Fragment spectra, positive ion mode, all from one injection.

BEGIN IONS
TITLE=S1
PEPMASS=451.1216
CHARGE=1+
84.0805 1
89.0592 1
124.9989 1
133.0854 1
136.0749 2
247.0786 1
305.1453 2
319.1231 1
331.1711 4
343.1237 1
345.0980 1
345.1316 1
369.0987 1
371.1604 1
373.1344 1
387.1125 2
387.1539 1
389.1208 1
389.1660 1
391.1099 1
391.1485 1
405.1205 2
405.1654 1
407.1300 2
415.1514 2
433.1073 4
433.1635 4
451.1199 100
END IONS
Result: Neutral losses: CO2 to 407.1300. Fragments with one fitting formula: 136.0749 C8H10NO+, 133.0854 C6H13O3+, 89.0592 C4H9O2+, 84.0805 C5H10N+. tR 159 s.

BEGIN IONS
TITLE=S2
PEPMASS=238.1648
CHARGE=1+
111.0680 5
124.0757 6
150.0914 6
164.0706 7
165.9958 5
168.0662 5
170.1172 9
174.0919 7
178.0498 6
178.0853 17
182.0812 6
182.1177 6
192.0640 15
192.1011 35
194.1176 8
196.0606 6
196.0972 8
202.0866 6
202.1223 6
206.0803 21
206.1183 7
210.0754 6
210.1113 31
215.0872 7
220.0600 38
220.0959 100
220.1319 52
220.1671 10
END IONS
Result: Not annotated. tR 170 s.

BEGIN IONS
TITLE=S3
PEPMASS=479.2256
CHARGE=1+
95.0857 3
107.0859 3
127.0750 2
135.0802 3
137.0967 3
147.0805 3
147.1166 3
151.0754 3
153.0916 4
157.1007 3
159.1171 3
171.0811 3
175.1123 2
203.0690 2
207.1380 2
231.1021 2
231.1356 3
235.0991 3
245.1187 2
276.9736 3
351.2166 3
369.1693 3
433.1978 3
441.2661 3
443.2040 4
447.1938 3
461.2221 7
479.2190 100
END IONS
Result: Neutral losses: 2 H2O to 443.2040. Fragments with one fitting formula: 157.1007 C12H13+, 147.1166 C11H15+, 135.0802 C9H11O+, 127.0750 C7H11O2+, 95.0857 C7H11+. tR 415 s.

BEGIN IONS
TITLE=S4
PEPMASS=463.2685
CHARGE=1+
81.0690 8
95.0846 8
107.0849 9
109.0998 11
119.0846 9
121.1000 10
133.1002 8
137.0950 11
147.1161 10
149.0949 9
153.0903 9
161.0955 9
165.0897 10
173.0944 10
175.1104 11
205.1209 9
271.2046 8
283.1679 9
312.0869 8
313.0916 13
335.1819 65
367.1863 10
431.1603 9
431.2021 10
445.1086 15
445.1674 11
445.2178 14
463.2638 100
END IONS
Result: Fragments with one fitting formula: 147.1161 C11H15+, 133.1002 C10H13+, 119.0846 C9H11+, 107.0849 C8H11+, 95.0846 C7H11+, 81.0690 C6H9+. tR 432 s.

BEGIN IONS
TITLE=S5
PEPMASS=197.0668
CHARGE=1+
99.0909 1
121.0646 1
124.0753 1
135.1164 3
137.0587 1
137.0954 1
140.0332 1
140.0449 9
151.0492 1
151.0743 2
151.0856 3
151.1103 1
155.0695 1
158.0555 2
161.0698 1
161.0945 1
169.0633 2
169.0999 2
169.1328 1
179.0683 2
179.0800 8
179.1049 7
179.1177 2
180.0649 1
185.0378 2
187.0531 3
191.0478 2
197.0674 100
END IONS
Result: Ion C7H9N4O3+, likely [M+H]+ of C7H8N4O3; structure open. tR 122 s.

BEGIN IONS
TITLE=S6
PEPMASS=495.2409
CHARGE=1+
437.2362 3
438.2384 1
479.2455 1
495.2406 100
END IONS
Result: Ion formula probably C20H40NaO12+. tR 205 s.
Peaks: 495.2406 = precursor; 437.2362 = C20H37O10+ loss of H3NaO2

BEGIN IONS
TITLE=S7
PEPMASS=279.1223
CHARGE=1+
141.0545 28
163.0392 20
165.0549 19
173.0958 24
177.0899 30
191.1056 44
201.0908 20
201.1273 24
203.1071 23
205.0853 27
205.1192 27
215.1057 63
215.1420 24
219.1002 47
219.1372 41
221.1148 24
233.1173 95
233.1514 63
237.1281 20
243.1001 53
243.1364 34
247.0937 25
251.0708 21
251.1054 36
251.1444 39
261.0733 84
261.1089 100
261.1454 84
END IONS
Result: The ion is C15H19O5+. This scan alone may not settle the call. tR 335 s.

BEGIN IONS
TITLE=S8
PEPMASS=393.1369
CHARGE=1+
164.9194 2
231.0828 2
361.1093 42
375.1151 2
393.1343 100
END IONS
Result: The ion is C14H26NaO11+. This scan alone may not settle the call. tR 54 s.
Peaks: 393.1343 = precursor; 361.1093 = C13H22NaO10+ loss of CH4O; 231.0828 = C8H16NaO6+

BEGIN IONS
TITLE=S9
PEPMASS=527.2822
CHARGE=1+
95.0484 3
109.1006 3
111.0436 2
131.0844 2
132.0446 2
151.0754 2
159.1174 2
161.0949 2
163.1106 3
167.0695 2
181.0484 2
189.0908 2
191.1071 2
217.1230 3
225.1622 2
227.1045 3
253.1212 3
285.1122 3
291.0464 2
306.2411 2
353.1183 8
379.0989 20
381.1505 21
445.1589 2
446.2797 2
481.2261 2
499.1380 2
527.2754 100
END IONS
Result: Fragments with one fitting formula: 131.0844 C10H11+, 111.0436 C6H7O2+, 109.1006 C8H13+, 95.0484 C6H7O+. tR 373 s.

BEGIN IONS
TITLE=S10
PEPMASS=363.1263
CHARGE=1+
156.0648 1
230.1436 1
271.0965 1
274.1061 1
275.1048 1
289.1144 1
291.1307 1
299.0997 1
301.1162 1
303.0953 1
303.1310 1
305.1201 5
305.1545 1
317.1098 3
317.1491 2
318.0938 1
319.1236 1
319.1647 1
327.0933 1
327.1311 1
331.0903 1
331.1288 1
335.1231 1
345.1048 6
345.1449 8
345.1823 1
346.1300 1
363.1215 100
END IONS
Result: Reads as metal adduct ion. tR 146 s.

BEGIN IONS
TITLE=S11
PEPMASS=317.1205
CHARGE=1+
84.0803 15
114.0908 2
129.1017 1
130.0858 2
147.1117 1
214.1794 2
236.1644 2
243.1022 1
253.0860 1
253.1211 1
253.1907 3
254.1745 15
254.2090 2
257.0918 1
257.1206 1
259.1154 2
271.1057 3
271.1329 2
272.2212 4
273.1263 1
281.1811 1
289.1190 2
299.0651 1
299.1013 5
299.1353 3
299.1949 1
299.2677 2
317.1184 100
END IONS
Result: Fragments with one fitting formula: 147.1117 C6H15N2O2+, 130.0858 C6H12NO2+, 129.1017 C6H13N2O+, 114.0908 C6H12NO+, 84.0803 C5H10N+. tR 187 s.

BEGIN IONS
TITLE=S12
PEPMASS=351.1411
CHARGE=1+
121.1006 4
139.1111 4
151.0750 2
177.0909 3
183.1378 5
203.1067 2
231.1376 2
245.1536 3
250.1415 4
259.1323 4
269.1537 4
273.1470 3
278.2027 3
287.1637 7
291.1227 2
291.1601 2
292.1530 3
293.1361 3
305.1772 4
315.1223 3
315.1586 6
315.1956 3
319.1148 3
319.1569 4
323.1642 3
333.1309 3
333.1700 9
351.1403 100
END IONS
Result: Ion formula probably C16H24NaO7+. tR 350 s.

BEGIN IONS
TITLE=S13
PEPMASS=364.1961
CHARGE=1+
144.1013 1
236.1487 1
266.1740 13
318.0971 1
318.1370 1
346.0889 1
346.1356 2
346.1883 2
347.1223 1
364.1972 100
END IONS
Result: Formula candidates: C16H30NO8+ 0.86. Top candidate: [M+H]+ of C16H29NO8. If C16H30NO8+: assigned ions: 266.1740 C15H24NO3+, 236.1487 C10H22NO5+, 144.1013 C7H14NO2+. tR 125 s.

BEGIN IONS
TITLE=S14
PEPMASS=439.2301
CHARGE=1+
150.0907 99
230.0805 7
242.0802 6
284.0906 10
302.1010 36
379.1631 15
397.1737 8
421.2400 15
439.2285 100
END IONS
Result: Ion formula probably C21H36NaO8+. Another ion of the same compound would help confirm this. Much of the strong signal is not assigned to this ion. tR 400 s.

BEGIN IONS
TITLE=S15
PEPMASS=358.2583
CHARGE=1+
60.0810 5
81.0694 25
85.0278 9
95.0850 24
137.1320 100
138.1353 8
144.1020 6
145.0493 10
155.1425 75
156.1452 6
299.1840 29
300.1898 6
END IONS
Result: Ion formula probably C19H36NO5+. tR 380 s.
Peaks: 299.1840 = C16H27O5+ loss of C3H9N; 155.1425 = C10H19O+; 145.0493 = C6H9O4+; 144.1020 = C7H14NO2+; 137.1320 = C10H17+; 95.0850 = C7H11+; 85.0278 = C4H5O2+; 81.0694 = C6H9+; 60.0810 = C3H10N+

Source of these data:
Source given for the study: environmental samples
MS platform: LTQ Orbitrap Elite
Material: seawater or river water
Latitude and longitude as deposited: 32.58 N, 117.14 W
Extract: PPL solid-phase extraction
Setting: pier ocean water
Site: Imperial Beach
Method: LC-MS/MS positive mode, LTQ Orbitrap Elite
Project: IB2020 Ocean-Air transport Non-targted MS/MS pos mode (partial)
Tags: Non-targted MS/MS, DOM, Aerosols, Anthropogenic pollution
